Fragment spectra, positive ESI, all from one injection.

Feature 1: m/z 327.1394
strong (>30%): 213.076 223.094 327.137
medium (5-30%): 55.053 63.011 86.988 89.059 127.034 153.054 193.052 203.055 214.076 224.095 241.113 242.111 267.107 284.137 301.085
Small ions: 89.059 C4H9O2+, 55.053 C4H7+. Formula: undetermined. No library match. Retention time: 1.6 min.

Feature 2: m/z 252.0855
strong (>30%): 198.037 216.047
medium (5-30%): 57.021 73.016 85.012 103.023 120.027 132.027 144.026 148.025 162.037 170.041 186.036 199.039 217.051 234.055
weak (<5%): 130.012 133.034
Ion formula probably C12H14NO5+. This ion alone may not settle the call. Retention time: 1.1 min.

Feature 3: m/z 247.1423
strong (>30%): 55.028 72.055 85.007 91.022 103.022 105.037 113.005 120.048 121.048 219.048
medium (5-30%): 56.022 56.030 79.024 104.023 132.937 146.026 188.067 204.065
Ion formula probably C14H19N2O2+. A better scan would help confirm this. Some main peaks are unassigned, so the spectrum may be mixed. Retention time: 1.4 min.

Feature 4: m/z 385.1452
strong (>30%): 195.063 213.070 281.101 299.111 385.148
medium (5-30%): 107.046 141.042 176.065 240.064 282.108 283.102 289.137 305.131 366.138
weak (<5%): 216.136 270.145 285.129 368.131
[M+Na]+ of C16H26O9, probably CC(O)CC(=O)OC(C)CC(=O)OC(C)CC(=O)OC(C)CC(=O)O. Likely class: Carboxylic acids and derivatives. Confidence 0.74. Retention time: 1.6 min.
Chance of each structure for C16H26O9 [M+Na]+: CC(O)CC(=O)OC(C)CC(=O)OC(C)CC(=O)OC(C)CC(=O)O: 74%; something else: 26%
Assigned peaks: m/z 385.148 C16H26NaO9+ precursor; m/z 285.129 C12H22NaO6+; m/z 283.102 C10H19O9+; m/z 107.046 C5H8NaO+

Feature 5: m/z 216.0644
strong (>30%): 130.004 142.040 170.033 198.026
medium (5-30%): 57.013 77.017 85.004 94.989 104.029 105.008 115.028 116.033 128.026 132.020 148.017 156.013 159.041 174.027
Ion formula probably C12H10NO3+. A better scan would help confirm this. Some main peaks are unassigned, so the spectrum may be mixed. Retention time: 1.1 min.

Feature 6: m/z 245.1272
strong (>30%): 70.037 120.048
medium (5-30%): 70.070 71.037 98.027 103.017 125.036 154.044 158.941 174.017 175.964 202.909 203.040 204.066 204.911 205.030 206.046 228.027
Ion formula probably C14H17N2O2+. A better scan would help confirm this. Retention time: 1.3 min.

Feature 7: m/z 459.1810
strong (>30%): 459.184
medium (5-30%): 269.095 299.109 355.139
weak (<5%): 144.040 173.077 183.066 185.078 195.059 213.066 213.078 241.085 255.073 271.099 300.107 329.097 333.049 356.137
Ion C19H32NaO11+, likely [M+Na]+ of C19H32O11; structure open. Likely class: Carboxylic acids and derivatives. Confidence 0.95. Retention time: 1.4 min.
Chance of each structure for C19H32O11 [M+Na]+: CC(O)CC(=O)OC(C)CC(=O)OC(C)CC(=O)OC(C)CC(=O)OCC(O)CO: 39%; something else: 61%
Assigned peaks: m/z 459.184 C19H32NaO11+ precursor; m/z 185.078 C7H14NaO4+; m/z 183.066 C9H11O4+; m/z 173.077 C6H14NaO4+

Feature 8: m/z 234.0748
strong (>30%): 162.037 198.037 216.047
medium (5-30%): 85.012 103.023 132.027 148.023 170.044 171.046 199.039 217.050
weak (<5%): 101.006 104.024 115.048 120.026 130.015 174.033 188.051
Ion formula C12H12NO4+; adduct and structure open. A better scan would help confirm this. Some main peaks are unassigned, so the spectrum may be mixed. Retention time: 1.1 min.

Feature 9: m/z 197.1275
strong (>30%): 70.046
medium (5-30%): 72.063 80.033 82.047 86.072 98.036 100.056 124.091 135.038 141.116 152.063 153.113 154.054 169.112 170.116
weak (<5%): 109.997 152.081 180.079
Ion formula C10H17N2O2+; adduct and structure open. A better scan would help confirm this. Some main peaks are unassigned, so the spectrum may be mixed. Retention time: 1.0 min.

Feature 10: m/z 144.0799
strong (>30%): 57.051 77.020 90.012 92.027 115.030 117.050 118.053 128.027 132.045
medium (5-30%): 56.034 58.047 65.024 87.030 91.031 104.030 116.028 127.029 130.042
Ion formula C10H10N+; adduct and structure open. A better scan would help confirm this. Some main peaks are unassigned, so the spectrum may be mixed. Retention time: 1.5 min.

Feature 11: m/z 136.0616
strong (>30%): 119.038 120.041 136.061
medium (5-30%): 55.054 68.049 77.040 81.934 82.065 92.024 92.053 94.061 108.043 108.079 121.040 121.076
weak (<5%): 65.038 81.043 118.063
Ion formula C5H6N5+; adduct and structure open. Retention time: 1.2 min.

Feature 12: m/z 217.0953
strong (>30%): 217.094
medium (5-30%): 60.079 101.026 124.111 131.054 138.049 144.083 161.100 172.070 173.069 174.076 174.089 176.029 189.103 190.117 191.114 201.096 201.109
Mass differences fit HNCO to 174.089. Formula: undetermined. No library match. Retention time: 1.5 min.

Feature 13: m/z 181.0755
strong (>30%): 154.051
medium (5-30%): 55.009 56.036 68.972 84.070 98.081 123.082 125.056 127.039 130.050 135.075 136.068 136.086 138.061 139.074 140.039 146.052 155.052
Ion formula probably C12H9N2+. A better scan would help confirm this. Retention time: 1.1 min.

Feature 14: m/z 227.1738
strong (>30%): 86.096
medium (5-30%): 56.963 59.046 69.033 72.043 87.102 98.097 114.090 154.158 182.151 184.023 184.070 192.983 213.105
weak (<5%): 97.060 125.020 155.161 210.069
Ion C12H23N2O2+, likely [M+H]+ of C12H22N2O2; structure open. Likely class: Carboxylic acids and derivatives. Confidence 0.73. Retention time: 1.5 min.
Chance of each structure for C12H22N2O2 [M+H]+: Crotetamide, CC=CC(=O)N(CC)C(CC)C(=O)N(C)C: 30%; Cyclo-(Leu-Ile), CCC(C)C1N=C(O)C(CC(C)C)N=C1O: 7%; something else: 63%
Assigned peaks: m/z 154.158 C10H20N+; m/z 114.090 C6H12NO+; m/z 98.097 C6H12N+; m/z 86.096 C5H12N+; m/z 72.043 C3H6NO+; m/z 69.033 C4H5O+

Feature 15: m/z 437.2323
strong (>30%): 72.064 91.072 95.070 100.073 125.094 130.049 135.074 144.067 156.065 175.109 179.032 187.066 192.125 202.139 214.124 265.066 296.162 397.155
Ion formula C18H38NaO10+; adduct and structure open. This ion alone may not settle the call. Retention time: 1.0 min.

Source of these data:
Organism: Antarctic bacteria
Acquired on: Agilent QTOF
Treatment: sodium nitroprusside (SNP)
Medium: R2YE
Data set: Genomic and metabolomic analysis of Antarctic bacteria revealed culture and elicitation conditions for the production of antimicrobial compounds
